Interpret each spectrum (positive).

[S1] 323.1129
157.0858: 100.0 C8H13O3+, 149.0233: 65.6, 141.0909: 63.0 C8H13O2+, 97.0652: 25.8 C6H9O+, 139.0753: 22.2 C8H11O2+, 99.0808: 21.5 C6H11O+, 111.0807: 17.7 C7H11O+, 123.0805: 13.1, 141.0546: 12.9 C7H9O3+, 158.0892: 10.6, 95.0860: 8.8 C7H11+, 99.0444: 6.9 C5H7O2+, 81.0704: 6.7 C6H9+, 150.0266: 6.6, 93.0703: 5.7 C7H9+, 95.0496: 4.9 C6H7O+, 101.0600: 4.8 C5H9O2+, 109.0650: 4.8 C7H9O+, 123.0442: 4.2 C7H7O2+, 113.0599: 3.9, 167.0337: 3.6, 83.0497: 3.5
-> C16H19O7+; most likely C16H18O7 as [M+H]+. No structure assigned. Confidence 0.85. It comes off at 3.2 min.
Ranked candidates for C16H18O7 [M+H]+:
11% 2-(5-carboxy-2-ethyl-4-oxopentoxy)carbonylbenzoic acid, CCC(COC(=O)c1ccccc1C(=O)O)CC(=O)CC(=O)O
89% none of these

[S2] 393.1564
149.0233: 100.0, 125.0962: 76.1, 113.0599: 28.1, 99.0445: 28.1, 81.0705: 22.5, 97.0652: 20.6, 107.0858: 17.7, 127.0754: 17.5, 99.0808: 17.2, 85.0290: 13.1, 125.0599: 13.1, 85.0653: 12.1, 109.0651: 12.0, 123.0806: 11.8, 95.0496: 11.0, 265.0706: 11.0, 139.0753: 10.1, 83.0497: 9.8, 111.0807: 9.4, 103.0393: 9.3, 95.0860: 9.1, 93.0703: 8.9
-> Low-mass fragments fit 127.0754 C7H11O2+, 125.0599 C7H9O2+, 113.0599 C6H9O2+, 111.0807 C7H11O+, 109.0651 C7H9O+, 107.0858 C8H11+, 103.0393 C4H7O3+, 99.0808 C6H11O+, 99.0445 C5H7O2+, 97.0652 C6H9O+, 95.0860 C7H11+, 95.0496 C6H7O+, 93.0703 C7H9+, 85.0653 C5H9O+, 85.0290 C4H5O2+, 83.0497 C5H7O+, 81.0705 C6H9+. It comes off at 3.3 min.

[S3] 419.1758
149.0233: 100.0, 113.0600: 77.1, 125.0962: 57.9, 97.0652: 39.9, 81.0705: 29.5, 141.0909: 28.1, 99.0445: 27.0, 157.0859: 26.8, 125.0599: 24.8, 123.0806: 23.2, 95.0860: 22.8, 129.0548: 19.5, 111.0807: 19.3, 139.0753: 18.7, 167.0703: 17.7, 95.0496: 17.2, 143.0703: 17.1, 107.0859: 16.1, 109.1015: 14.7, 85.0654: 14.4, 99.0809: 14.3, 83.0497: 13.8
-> Low-mass fragments fit 157.0859 C8H13O3+, 143.0703 C7H11O3+, 141.0909 C8H13O2+, 129.0548 C6H9O3+, 125.0599 C7H9O2+, 113.0600 C6H9O2+, 111.0807 C7H11O+, 109.1015 C8H13+, 107.0859 C8H11+, 99.0809 C6H11O+, 99.0445 C5H7O2+, 97.0652 C6H9O+, 95.0860 C7H11+, 95.0496 C6H7O+, 85.0654 C5H9O+, 83.0497 C5H7O+, 81.0705 C6H9+. It comes off at 3.4 min.

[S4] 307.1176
149.0233: 100.0, 95.0860: 51.3 C7H11+, 141.0909: 40.2 C8H13O2+, 123.0806: 23.5, 97.0652: 19.2 C6H9O+, 81.0704: 18.7 C6H9+, 113.0963: 11.5 C7H13O+, 150.0266: 10.3, 167.0338: 7.6 C8H7O4+, 125.0962: 6.7, 99.0808: 6.7 C6H11O+, 159.1015: 6.0 C8H15O3+, 96.0893: 4.7, 142.0944: 4.1, 143.1067: 3.7, 85.0289: 2.8, 139.0754: 2.7, 79.0548: 2.4, 99.0444: 2.2, 140.0786: 2.1, 85.0653: 2.1, 124.0839: 2.1
-> C16H19O6+; most likely C16H18O6 as [M+H]+. No structure assigned. Class: Benzene and substituted derivatives. Confidence 0.82. It comes off at 3.4 min.

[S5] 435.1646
149.0233: 100.0, 113.0600: 95.4 C6H9O2+, 125.0962: 53.9, 139.0753: 38.7 C8H11O2+, 157.0859: 35.5 C8H13O3+, 97.0652: 34.7 C6H9O+, 81.0705: 33.9 C6H9+, 127.0754: 31.9 C7H11O2+, 111.0807: 26.8 C7H11O+, 95.0860: 24.7 C7H11+, 125.0599: 20.6 C7H9O2+, 141.0910: 20.3 C8H13O2+, 85.0653: 18.2 C5H9O+, 93.0703: 18.0 C7H9+, 95.0496: 17.2 C6H7O+, 145.0495: 16.8 C6H9O4+, 85.0289: 16.5 C4H5O2+, 123.0806: 16.5, 99.0445: 14.7 C5H7O2+, 99.0808: 14.7 C6H11O+, 109.1015: 14.0 C8H13+, 279.0859: 13.7 C14H15O6+
-> Tentative composition C22H27O9+. Another ion of the same compound would help confirm this. Confidence 0.76. It comes off at 3.5 min.

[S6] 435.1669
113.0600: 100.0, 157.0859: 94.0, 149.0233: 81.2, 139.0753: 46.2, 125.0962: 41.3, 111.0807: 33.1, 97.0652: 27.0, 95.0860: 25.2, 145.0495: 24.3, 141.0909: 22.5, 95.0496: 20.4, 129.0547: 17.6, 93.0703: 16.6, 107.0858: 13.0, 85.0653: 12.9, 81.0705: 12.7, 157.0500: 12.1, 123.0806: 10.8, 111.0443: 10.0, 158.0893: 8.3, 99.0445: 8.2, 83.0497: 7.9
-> Low-mass fragments fit 157.0859 C8H13O3+, 141.0909 C8H13O2+, 129.0547 C6H9O3+, 113.0600 C6H9O2+, 111.0807 C7H11O+, 111.0443 C6H7O2+, 107.0858 C8H11+, 99.0445 C5H7O2+, 97.0652 C6H9O+, 95.0860 C7H11+, 95.0496 C6H7O+, 93.0703 C7H9+, 85.0653 C5H9O+, 83.0497 C5H7O+, 81.0705 C6H9+. Candidate ion formulas, none certain: C22H27O9+ (97% of fragment height). It comes off at 3.4 min.

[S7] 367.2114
99.0444: 100.0 C5H7O2+, 149.0233: 62.3, 109.0651: 38.9 C7H9O+, 165.0909: 37.9 C10H13O2+, 123.0806: 27.9, 367.2101: 27.1 C20H31O6+ precursor, 183.1014: 25.7 C10H15O3+, 93.0704: 25.1 C7H9+, 125.0598: 24.1 C7H9O2+, 205.0494: 21.7, 137.0960: 21.3 C9H13O+, 107.0858: 20.6 C8H11+, 95.0859: 18.1 C7H11+, 95.0495: 17.3 C6H7O+, 129.0547: 16.5 C6H9O3+, 97.0652: 16.3 C6H9O+, 185.0809: 16.1 C9H13O4+, 81.0705: 16.1 C6H9+, 99.0809: 15.1 C6H11O+, 167.1067: 13.8 C10H15O2+, 119.0856: 13.8 C9H11+, 127.0754: 13.7 C7H11O2+
-> Ion formula C20H31O6+; adduct and structure open. This scan alone may not settle the call. Confidence 0.90. It comes off at 3.3 min.

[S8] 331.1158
331.1155: 100.0 C16H20NaO6+ precursor, 189.0158: 39.2 C8H6NaO4+, 183.0991: 34.7 C8H16NaO3+, 149.0236: 27.6, 125.0962: 21.5, 137.0597: 13.9 C8H9O2+, 167.0704: 12.6 C9H11O3+, 279.1951: 12.5, 189.1121: 11.5 C9H17O4+, 125.0598: 11.1 C7H9O2+, 143.1067: 11.0 C8H15O2+, 109.0650: 10.3 C7H9O+, 107.0859: 10.0 C8H11+, 97.0653: 8.7 C6H9O+, 111.0807: 8.0 C7H11O+, 81.0705: 7.9 C6H9+, 97.1016: 7.6 C7H13+, 295.1538: 7.5, 99.0445: 7.4 C5H7O2+, 313.1705: 7.2, 95.0859: 7.0 C7H11+, 123.0806: 6.6
-> C16H20NaO6+; most likely C16H20O6 as [M+Na]+. No structure assigned. This scan alone may not settle the call. Confidence 0.82. It comes off at 3.3 min.
Ranked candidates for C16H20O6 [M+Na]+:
4% CCCC(O)C(CC)C1(O)OC(=O)c2ccc(cc2)C(=O)O1
4% CC(C)C(O)C(C)(C)C1(O)OC(=O)c2ccccc2C(=O)O1
3% Mono-(2-ethyl-5-carboxypentyl) phthalate, CCC(CCCC(=O)O)COC(=O)c1ccccc1C(=O)O
89% none of these

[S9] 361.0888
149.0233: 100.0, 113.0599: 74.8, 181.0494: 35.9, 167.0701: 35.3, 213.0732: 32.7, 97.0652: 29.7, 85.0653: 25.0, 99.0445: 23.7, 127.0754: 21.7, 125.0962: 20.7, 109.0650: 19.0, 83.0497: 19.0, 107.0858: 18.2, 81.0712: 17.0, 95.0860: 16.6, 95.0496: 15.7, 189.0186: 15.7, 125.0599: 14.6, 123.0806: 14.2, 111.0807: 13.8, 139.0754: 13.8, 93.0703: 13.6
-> Low-mass fragments fit 127.0754 C7H11O2+, 125.0599 C7H9O2+, 113.0599 C6H9O2+, 111.0807 C7H11O+, 109.0650 C7H9O+, 107.0858 C8H11+, 99.0445 C5H7O2+, 97.0652 C6H9O+, 95.0860 C7H11+, 95.0496 C6H7O+, 93.0703 C7H9+, 85.0653 C5H9O+, 83.0497 C5H7O+. Candidate ion formulas, none certain: C16H18NaO8+ (96% of fragment height). It comes off at 3.2 min.

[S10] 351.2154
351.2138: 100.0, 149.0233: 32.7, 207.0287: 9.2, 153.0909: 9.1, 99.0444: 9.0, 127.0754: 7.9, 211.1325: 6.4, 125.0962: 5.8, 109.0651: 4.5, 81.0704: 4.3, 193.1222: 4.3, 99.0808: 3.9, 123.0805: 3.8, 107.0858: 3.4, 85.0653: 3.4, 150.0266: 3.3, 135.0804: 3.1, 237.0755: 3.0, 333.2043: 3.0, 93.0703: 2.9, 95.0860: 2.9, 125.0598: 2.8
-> Candidate ion formulas, none certain: C20H31O5+ (86% of fragment height). If C20H31O5+: main product ions: 237.0755 C12H13O5+, 211.1325 C12H19O3+, 193.1222 C12H17O2+, 153.0909 C9H13O2+, 135.0804 C9H11O+, 127.0754 C7H11O2+, 125.0598 C7H9O2+, 109.0651 C7H9O+, 107.0858 C8H11+, 99.0808 C6H11O+, 99.0444 C5H7O2+, 95.0860 C7H11+, 93.0703 C7H9+, 85.0653 C5H9O+, 81.0704 C6H9+. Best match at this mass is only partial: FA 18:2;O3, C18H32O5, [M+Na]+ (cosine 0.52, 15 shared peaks). It comes off at 3.3 min.

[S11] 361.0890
189.0158: 100.0 C8H6NaO4+, 113.0600: 59.4 C6H9O2+, 149.0233: 44.8, 195.0628: 34.9 C8H12NaO4+, 361.0875: 26.2 C16H18NaO8+ precursor, 167.0702: 20.5 C9H11O3+, 301.0681: 19.2 C14H14NaO6+ loss of C2H4O2, 135.0417: 12.6 C6H8NaO2+, 83.0497: 11.5 C5H7O+, 190.0191: 11.4, 97.0652: 11.2 C6H9O+, 125.0962: 10.4, 257.0781: 9.9 C13H14NaO4+, 99.0445: 9.5 C5H7O2+, 107.0859: 9.0 C8H11+, 125.0599: 8.6 C7H9O2+, 95.0496: 7.9 C6H7O+, 143.0703: 7.8 C7H11O3+, 81.0705: 7.7 C6H9+, 95.0860: 7.7 C7H11+, 85.0653: 7.0 C5H9O+, 109.0651: 6.9 C7H9O+
-> Tentative composition C16H18NaO8+. Confidence 0.58. It comes off at 3.4 min.

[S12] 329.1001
329.0994: 100.0 C16H18NaO6+ precursor, 181.0835: 78.7 C8H14NaO3+, 149.0233: 33.0, 189.0158: 14.1 C8H6NaO4+, 209.1170: 9.7 C12H17O3+, 107.0858: 8.5 C8H11+, 182.0869: 8.0, 183.0995: 7.5, 125.0962: 7.1, 81.0705: 6.5 C6H9+, 295.1902: 6.3, 163.0695: 6.2, 150.0267: 6.0, 147.0207: 5.9, 151.0753: 5.4 C9H11O2+, 95.0860: 5.2 C7H11+, 137.0598: 5.1 C8H9O2+, 97.1016: 4.2 C7H13+, 113.0600: 4.2 C6H9O2+, 83.0497: 4.1 C5H7O+, 97.0653: 3.9 C6H9O+, 111.0445: 3.9 C6H7O2+
-> C16H18NaO6+; most likely C16H18O6 as [M+Na]+. No structure assigned. Confidence 0.88. It comes off at 3.4 min.

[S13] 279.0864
149.0233: 100.0, 113.0600: 39.8 C6H9O2+, 150.0266: 10.4, 85.0654: 5.8 C5H9O+, 167.0338: 5.6 C8H7O4+, 95.0496: 4.7 C6H7O+, 131.0704: 4.3 C6H11O3+, 114.0633: 3.0, 99.0445: 2.8, 127.1118: 2.7, 115.0756: 2.5, 109.0651: 2.2
-> Tentative composition C14H15O6+. Confidence 0.58. It comes off at 3.4 min.

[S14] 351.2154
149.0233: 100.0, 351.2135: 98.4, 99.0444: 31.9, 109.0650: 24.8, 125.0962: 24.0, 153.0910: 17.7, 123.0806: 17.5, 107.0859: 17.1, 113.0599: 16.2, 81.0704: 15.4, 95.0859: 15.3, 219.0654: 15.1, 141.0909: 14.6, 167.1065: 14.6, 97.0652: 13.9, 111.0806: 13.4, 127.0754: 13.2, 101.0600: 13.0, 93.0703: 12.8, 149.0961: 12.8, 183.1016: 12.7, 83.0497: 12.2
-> Candidate ion formulas, none certain: C20H31O5+ (96% of fragment height). If C20H31O5+: fragments: 183.1016 C10H15O3+, 167.1065 C10H15O2+, 153.0910 C9H13O2+, 149.0961 C10H13O+, 141.0909 C8H13O2+, 127.0754 C7H11O2+, 113.0599 C6H9O2+, 111.0806 C7H11O+, 109.0650 C7H9O+, 107.0859 C8H11+, 101.0600 C5H9O2+, 99.0444 C5H7O2+, 97.0652 C6H9O+, 95.0859 C7H11+, 93.0703 C7H9+, 83.0497 C5H7O+, 81.0704 C6H9+. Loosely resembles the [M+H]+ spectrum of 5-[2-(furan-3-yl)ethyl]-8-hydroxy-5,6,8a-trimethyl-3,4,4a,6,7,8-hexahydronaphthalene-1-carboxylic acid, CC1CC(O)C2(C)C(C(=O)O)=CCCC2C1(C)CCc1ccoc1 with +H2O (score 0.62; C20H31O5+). It comes off at 3.2 min.

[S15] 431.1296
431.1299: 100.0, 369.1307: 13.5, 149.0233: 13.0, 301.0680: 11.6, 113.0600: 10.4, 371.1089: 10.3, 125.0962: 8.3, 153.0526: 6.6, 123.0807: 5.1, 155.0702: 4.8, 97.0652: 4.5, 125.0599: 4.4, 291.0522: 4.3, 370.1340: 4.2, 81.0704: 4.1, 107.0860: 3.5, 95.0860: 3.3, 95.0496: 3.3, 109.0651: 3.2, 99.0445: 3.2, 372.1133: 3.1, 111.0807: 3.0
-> Losses from the precursor: C2H4O2 to 371.1089. Low-mass fragments fit 155.0702 C8H11O3+, 125.0599 C7H9O2+, 113.0600 C6H9O2+, 111.0807 C7H11O+, 109.0651 C7H9O+, 107.0860 C8H11+, 99.0445 C5H7O2+, 97.0652 C6H9O+, 95.0860 C7H11+, 95.0496 C6H7O+, 81.0704 C6H9+. It comes off at 3.4 min.

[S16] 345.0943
345.0942: 100.0 C16H18NaO7+ precursor, 197.0784: 71.9 C8H14NaO4+, 149.0233: 26.1, 251.1640: 11.9, 189.0157: 11.2 C8H6NaO4+, 198.0818: 8.3, 107.0858: 7.6 C8H11+, 161.0726: 7.3, 125.0962: 7.2, 179.0679: 6.5 C8H12NaO3+, 123.0806: 6.2, 81.0705: 5.3 C6H9+, 259.0571: 4.7 C12H12NaO5+ loss of C4H6O2, 137.0597: 4.6 C8H9O2+, 169.1221: 4.4, 153.0909: 4.3 C9H13O2+, 99.0445: 4.2 C5H7O2+, 109.0650: 3.9 C7H9O+, 135.0805: 3.6 C9H11O+, 95.0859: 3.6 C7H11+, 93.0704: 3.5 C7H9+, 181.0860: 3.5 C10H13O3+
-> [M+Na]+ of C16H18O7; a weak lead is 2-(5-carboxy-2-ethyl-4-oxopentoxy)carbonylbenzoic acid, CCC(COC(=O)c1ccccc1C(=O)O)CC(=O)CC(=O)O or something close to it. Confidence 0.50. It comes off at 3.3 min.
Ranked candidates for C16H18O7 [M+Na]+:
14% 2-(5-carboxy-2-ethyl-4-oxopentoxy)carbonylbenzoic acid, CCC(COC(=O)c1ccccc1C(=O)O)CC(=O)CC(=O)O
86% none of these

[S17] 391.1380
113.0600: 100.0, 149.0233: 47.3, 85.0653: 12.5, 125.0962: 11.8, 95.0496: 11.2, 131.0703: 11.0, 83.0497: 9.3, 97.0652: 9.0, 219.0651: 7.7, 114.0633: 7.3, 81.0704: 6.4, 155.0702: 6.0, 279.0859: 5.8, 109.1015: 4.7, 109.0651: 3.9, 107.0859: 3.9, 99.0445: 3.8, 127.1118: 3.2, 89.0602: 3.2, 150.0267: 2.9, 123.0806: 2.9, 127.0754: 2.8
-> Candidate ion formulas, none certain: C20H23O8+ (93% of fragment height). Top candidate: [M+H]+ of C20H22O8. If C20H23O8+: fragment formulas: 279.0859 C14H15O6+, 219.0651 C12H11O4+, 155.0702 C8H11O3+, 131.0703 C6H11O3+, 113.0600 C6H9O2+, 109.1015 C8H13+, 97.0652 C6H9O+, 95.0496 C6H7O+, 85.0653 C5H9O+, 83.0497 C5H7O+, 81.0704 C6H9+. It comes off at 3.5 min.

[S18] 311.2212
149.0233: 100.0, 125.0962: 97.7, 127.1118: 80.2 C8H15O+, 193.1586: 78.7 C13H21O+, 107.0858: 75.0 C8H11+, 211.1691: 64.0 C13H23O2+, 127.0754: 51.4 C7H11O2+, 155.1066: 50.4 C9H15O2+, 175.1480: 49.0 C13H19+, 109.1015: 46.7 C8H13+, 189.1273: 43.8, 123.0806: 40.8, 99.0808: 40.3 C6H11O+, 105.0702: 38.8 C8H9+, 275.2002: 35.5 C18H27O2+ loss of 2 H2O, 293.2105: 34.3 C18H29O3+ loss of H2O, 99.0444: 33.2 C5H7O2+, 81.0704: 32.1 C6H9+, 165.1273: 29.2 C11H17O+, 93.0703: 28.4 C7H9+, 151.1117: 26.8 C10H15O+, 133.1012: 25.6 C10H13+
-> Ion formula C18H31O4+; adduct and structure open. Confidence 1.00. It comes off at 3.4 min.

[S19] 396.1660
149.0233: 100.0, 157.0859: 62.7 C8H13O3+, 139.0753: 40.2 C8H11O2+, 207.0286: 35.1 C10H7O5+, 205.0495: 26.0 C11H9O4+, 115.0756: 17.0 C6H11O2+, 111.0807: 15.5 C7H11O+, 97.0652: 15.5 C6H9O+, 127.0754: 15.0 C7H11O2+, 125.0962: 14.1, 219.0650: 12.5 C12H11O4+, 115.0392: 12.0 C5H7O3+, 99.0808: 11.7 C6H11O+, 113.0599: 11.6 C6H9O2+, 143.0702: 10.7 C7H11O3+, 141.0909: 10.4 C8H13O2+, 95.0859: 10.2 C7H11+, 107.0858: 9.1 C8H11+, 81.0704: 8.6 C6H9+, 101.0601: 8.6 C5H9O2+, 93.0703: 8.3 C7H9+, 99.0444: 8.1 C5H7O2+
-> C19H26NO8+; most likely C19H22O8 as [M+NH4]+. No structure assigned. Confidence 0.84. It comes off at 3.4 min.

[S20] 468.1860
113.0600: 100.0 C6H9O2+, 157.0860: 55.2 C8H13O3+, 149.0233: 47.6, 129.0547: 31.8 C6H9O3+, 173.0809: 31.2 C8H13O4+, 139.0754: 26.5 C8H11O2+, 127.0755: 19.2 C7H11O2+, 97.0652: 18.9 C6H9O+, 141.0910: 17.6 C8H13O2+, 109.0651: 13.2 C7H9O+, 155.0703: 13.0 C8H11O3+, 111.0807: 12.3 C7H11O+, 81.0705: 11.9 C6H9+, 125.0963: 11.7, 111.0444: 10.3 C6H7O2+, 95.0860: 10.3 C7H11+, 95.0496: 8.7 C6H7O+, 279.0861: 8.5 C14H15O6+, 127.1119: 8.3 C8H15O+, 145.0495: 8.3 C6H9O4+, 143.0703: 8.1 C7H11O3+, 85.0654: 7.9 C5H9O+
-> Tentative composition C22H30NO10+. Another ion of the same compound would help confirm this. Confidence 0.67. It comes off at 3.4 min.

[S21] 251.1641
149.0233: 100.0, 251.1638: 57.7 C15H23O3+ precursor, 85.0289: 48.5 C4H5O2+, 93.0704: 45.9 C7H9+, 133.1012: 45.5 C10H13+, 169.1222: 45.2 C10H17O2+ loss of C5H6O, 85.0653: 40.6 C5H9O+, 123.0806: 32.7, 175.1117: 29.2 C12H15O+ loss of C3H8O2, 233.1534: 28.9 C15H21O2+ loss of H2O, 109.0651: 27.6 C7H9O+, 107.0859: 27.4 C8H11+, 125.0962: 27.0, 151.1117: 26.4 C10H15O+, 99.0444: 26.2 C5H7O2+, 111.0807: 25.9 C7H11O+, 105.0702: 22.0 C8H9+, 95.0860: 19.8 C7H11+, 103.0394: 19.6 C4H7O3+, 81.0705: 19.5 C6H9+, 135.0806: 19.5 C9H11O+, 119.0858: 19.4 C9H11+
-> C15H23O3+; most likely C15H22O3 as [M+H]+. No structure assigned. Confidence 0.91. It comes off at 3.3 min.

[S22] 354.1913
131.0703: 100.0 C6H11O3+, 173.0808: 90.0 C8H13O4+, 149.0233: 85.6, 113.0599: 80.1 C6H9O2+, 125.0962: 74.5, 107.0858: 18.1 C8H11+, 143.1066: 17.6 C8H15O2+, 291.1224: 16.5 C16H19O5+ loss of C2H9NO, 167.0337: 13.9 C8H7O4+, 171.1017: 9.4 C9H15O3+, 85.0653: 8.4 C5H9O+, 126.0995: 7.9, 81.0704: 7.9 C6H9+, 153.0909: 7.2 C9H13O2+, 184.0966: 6.9 C9H14NO3+, 279.0862: 5.8, 95.0495: 5.3 C6H7O+, 99.0444: 5.2 C5H7O2+, 83.0497: 5.1 C5H7O+, 97.1016: 5.1 C7H13+, 111.0443: 4.8 C6H7O2+, 127.0754: 4.4 C7H11O2+
-> Tentative composition C18H28NO6+. Confidence 0.60. It comes off at 3.2 min.

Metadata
Species named by the depositors: Bike
MS platform: Q Exactive
Study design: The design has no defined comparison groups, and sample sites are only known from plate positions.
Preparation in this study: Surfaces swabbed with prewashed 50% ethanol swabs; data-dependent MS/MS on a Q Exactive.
This injection: material: swab of bike, helmet or lock surface; extract: 50% ethanol swab; setting: bike and helmet surfaces
Study: Wide MS Course Human Habitat Group 1
